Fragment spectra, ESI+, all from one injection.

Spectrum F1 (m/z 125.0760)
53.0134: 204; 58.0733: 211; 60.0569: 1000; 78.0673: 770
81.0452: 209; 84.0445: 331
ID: No confident formula. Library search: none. RT 16.8 min. Collision energy 53.

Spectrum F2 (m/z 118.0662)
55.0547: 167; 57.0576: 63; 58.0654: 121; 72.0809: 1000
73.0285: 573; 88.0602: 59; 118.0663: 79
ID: No confident formula. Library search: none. The spectrum may be mixed. RT 23.8 min. Collision energy 53.

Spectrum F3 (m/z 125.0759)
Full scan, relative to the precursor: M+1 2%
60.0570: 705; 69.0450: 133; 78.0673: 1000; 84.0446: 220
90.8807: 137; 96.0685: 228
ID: No confident formula. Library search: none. RT 19.7 min. Collision energy 53.

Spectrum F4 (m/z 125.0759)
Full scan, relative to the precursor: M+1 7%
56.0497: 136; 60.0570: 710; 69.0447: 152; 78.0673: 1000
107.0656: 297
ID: Neutral losses: H2O to 107.0656. No confident formula. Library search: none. RT 18.9 min. Collision energy 53.

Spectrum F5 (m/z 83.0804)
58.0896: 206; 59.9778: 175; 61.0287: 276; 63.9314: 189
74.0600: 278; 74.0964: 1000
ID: No confident formula. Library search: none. The spectrum may be mixed. RT 27.5 min. Collision energy 53.

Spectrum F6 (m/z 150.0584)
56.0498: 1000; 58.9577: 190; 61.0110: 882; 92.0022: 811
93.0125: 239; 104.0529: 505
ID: Neutral losses: CH2O2 to 104.0529. No confident formula. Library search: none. RT 17.1 min. Collision energy 53.

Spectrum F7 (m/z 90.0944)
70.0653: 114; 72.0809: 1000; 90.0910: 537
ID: No confident formula. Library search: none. The spectrum may be mixed. RT 17.0 min. Collision energy 53.

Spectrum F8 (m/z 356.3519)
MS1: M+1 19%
51.9320: 73; 57.0701: 115 C4H9+; 63.9018: 84; 70.0652: 122 C4H8N+
71.0857: 136 C5H11+; 72.0809: 838 C4H10N+; 73.9178: 91; 78.0750: 90
90.0915: 154 C4H12NO+; 141.8367: 96; 150.9680: 129; 263.9764: 102
356.3518: 1000 C22H46NO2+ precursor
ID: Likely formula C22H45NO2 ([M+H]+, ion C22H46NO2+). Class: Fatty Acyls. RT 26.6 min. Collision energy 53.

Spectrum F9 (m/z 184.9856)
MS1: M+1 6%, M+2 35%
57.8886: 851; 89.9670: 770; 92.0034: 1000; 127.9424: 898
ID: Likely inorganic or metal-containing ion. RT 22.4 min. Collision energy 53.

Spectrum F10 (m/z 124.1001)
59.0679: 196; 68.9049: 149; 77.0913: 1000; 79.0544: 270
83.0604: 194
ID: No confident formula. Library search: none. The spectrum may be mixed. RT 30.3 min. Collision energy 53.

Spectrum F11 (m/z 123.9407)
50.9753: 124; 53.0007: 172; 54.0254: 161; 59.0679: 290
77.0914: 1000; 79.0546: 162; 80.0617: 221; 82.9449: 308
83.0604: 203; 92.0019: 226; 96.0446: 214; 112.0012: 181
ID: No confident formula. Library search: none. RT 29.3 min. Collision energy 53.

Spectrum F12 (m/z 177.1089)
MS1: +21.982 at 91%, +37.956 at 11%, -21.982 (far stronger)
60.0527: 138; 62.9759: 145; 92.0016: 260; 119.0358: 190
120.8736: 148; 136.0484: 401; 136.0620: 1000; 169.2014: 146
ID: No confident formula. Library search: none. RT 16.9 min. Collision energy 53.

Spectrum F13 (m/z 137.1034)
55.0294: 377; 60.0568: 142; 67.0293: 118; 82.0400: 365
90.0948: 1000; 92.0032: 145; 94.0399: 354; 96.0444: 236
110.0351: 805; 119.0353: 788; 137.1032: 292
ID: No confident formula. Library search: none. The spectrum may be mixed. RT 19.6 min. Collision energy 53.

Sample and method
Mass spectrometer: Thermo Q Exactive Orbitrap
Run details: run type: blank
Project: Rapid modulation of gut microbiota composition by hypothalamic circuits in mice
